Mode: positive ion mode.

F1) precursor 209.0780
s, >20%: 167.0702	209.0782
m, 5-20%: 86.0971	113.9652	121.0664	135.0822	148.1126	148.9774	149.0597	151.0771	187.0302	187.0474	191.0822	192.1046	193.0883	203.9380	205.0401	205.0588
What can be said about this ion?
Ion C9H14NaO4+, likely [M+Na]+ of C9H14O4; structure open. A better scan would help confirm this. (p = 0.72). Retention time: 0.8 min.
Peak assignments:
209.0782 C9H14NaO4+ (precursor)
167.0702 C9H11O3+ (loss of H3NaO)
149.0597 C9H9O2+ (loss of H5NaO2)

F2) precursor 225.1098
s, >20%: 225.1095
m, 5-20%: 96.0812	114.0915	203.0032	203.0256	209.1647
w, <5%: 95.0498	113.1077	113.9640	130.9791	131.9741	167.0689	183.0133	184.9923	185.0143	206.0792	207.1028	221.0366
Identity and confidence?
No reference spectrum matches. No formula scored well. Small ions: 114.0915 C6H12NO+, 113.1077 C6H13N2+, 96.0812 C6H10N+. Retention time: 0.8 min.

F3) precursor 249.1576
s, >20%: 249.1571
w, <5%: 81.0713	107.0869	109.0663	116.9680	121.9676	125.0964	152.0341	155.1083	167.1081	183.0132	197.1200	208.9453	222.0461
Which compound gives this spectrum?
The ion is C12H22N2NaO2+. Another ion of the same compound would help confirm this. Retention time: 0.8 min.

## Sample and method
Mass spectrometer: Q Exactive
Sample metadata: run type: blank
Title: MS Group 4 Person 4.1 through 4.4
